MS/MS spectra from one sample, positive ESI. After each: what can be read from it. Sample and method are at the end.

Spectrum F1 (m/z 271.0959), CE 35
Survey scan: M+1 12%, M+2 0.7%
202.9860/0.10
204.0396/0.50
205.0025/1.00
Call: Tentative composition C16H15O4+. A better scan would help confirm this. Much of the strong signal is not assigned to this ion. RT = 87.4 min

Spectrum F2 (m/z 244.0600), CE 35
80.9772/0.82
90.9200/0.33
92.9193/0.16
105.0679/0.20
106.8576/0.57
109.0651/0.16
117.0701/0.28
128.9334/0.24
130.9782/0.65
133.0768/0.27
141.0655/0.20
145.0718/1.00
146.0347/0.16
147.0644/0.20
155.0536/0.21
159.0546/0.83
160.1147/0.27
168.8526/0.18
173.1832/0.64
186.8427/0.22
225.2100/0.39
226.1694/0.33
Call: No confident formula. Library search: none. RT = 87.5 min

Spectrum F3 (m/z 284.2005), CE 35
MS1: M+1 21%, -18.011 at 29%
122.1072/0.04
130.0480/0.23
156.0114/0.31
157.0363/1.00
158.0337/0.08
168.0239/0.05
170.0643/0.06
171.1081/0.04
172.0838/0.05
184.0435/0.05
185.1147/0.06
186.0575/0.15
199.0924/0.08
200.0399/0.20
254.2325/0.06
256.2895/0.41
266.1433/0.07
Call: Ion formula C19H26NO+; adduct and structure open. A better scan would help confirm this. Much of the strong signal is not assigned to this ion. RT = 87.5 min

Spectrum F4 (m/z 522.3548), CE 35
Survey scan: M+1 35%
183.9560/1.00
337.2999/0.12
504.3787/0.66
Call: Tentative composition C26H53NO7P+. A better scan would help confirm this. RT = 87.6 min

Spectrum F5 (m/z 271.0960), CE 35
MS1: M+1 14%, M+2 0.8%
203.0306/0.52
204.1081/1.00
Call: Tentative composition C16H15O4+. A better scan would help confirm this. Much of the strong signal is not assigned to this ion. RT = 87.6 min

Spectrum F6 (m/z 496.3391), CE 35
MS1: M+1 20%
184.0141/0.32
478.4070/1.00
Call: Ion formula C24H51NO7P+; adduct and structure open. A better scan would help confirm this. Much of the strong signal is not assigned to this ion. RT = 87.6 min

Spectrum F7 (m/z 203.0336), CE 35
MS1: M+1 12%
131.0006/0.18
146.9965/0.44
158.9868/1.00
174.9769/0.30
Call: Ion formula C11H7O4+; adduct and structure open. A better scan would help confirm this. Much of the strong signal is not assigned to this ion. RT = 87.6 min

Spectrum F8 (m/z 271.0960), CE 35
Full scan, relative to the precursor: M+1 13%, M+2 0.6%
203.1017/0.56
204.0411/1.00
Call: [M+H]+ of C16H14O4; a weak lead is Imperatorin, CC(C)=CCOc1c2occc2cc2ccc(=O)oc12 or something close to it. A better scan would help confirm this. Estimated probability 0.60. RT = 87.7 min.
Peak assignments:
  204.0411 C11H8O4+•
Chance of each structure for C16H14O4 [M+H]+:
  26% isoimperatorin, CC(C)=CCOc1c2ccoc2cc2oc(=O)ccc12
  16% Imperatorin, CC(C)=CCOc1c2occc2cc2ccc(=O)oc12
  4% 9-(2-methylbut-3-en-2-yloxy)furo[3,2-g]chromen-7-one, C=CC(C)(C)Oc1c2occc2cc2ccc(=O)oc12
  3% Lanatin, CC(C)=CCOc1cc2occc2c2oc(=O)ccc12
  51% not listed

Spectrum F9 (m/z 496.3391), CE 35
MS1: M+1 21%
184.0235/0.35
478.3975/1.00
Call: Ion formula C24H51NO7P+; adduct and structure open. A better scan would help confirm this. Much of the strong signal is not assigned to this ion. RT = 87.7 min

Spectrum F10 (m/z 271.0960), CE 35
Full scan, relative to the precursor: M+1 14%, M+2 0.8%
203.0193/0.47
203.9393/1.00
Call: Tentative composition C16H15O4+. A better scan would help confirm this. Much of the strong signal is not assigned to this ion. RT = 87.7 min

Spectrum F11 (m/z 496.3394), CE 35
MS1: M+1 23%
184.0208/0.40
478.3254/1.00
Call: Ion formula C24H51NO7P+; adduct and structure open. A better scan would help confirm this. RT = 87.7 min

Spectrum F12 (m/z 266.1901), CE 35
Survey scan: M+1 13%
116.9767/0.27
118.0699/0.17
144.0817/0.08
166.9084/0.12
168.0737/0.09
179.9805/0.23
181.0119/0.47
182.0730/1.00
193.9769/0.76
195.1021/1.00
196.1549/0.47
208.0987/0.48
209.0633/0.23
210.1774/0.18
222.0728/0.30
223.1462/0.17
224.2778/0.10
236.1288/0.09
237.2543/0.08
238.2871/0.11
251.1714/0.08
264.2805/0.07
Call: Tentative composition C19H24N+. Another ion of the same compound would help confirm this. Much of the strong signal is not assigned to this ion. RT = 87.7 min

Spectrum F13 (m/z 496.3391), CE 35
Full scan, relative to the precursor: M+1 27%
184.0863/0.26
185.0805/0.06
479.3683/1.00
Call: Tentative composition C24H51NO7P+. Much of the strong signal is not assigned to this ion. RT = 87.7 min

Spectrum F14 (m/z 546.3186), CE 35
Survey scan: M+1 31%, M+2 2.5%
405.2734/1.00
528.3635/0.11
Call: Tentative composition C27H49NO8P+. A better scan would help confirm this. RT = 87.8 min

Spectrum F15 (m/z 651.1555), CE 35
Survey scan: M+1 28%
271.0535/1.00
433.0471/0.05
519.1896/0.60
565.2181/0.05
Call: Tentative composition C29H31O17+. Estimated probability 0.50. RT = 87.9 min.
Peak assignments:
  433.0471 C12H17O17+
Chance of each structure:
  12% Malonylapiin, O=C(O)CC(=O)OCC1OC(Oc2cc(O)c3c(=O)cc(-c4ccc(O)cc4)oc3c2)C(OC2OCC(O)(CO)C2O)C(O)C1O as [M+H]+
  3% O=C(O)CC(=O)OCC1OC(Oc2cc3c(O)cc(O)cc3[o+]c2-c2ccc(O)cc2)C(OC2OCC(O)C(O)C2O)C(O)C1O as [M]+
  85% not listed

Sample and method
Listed for the study as a whole: Petroselinum crispum, blank sample
MS platform: LTQ-FT (Thermo Fisher Scientific)
Run details: treatment: greenhouse grown, 34S labeled; cultivar: Paramount; tissue: shoot
Study: LC-MS analysis of parsley
Repository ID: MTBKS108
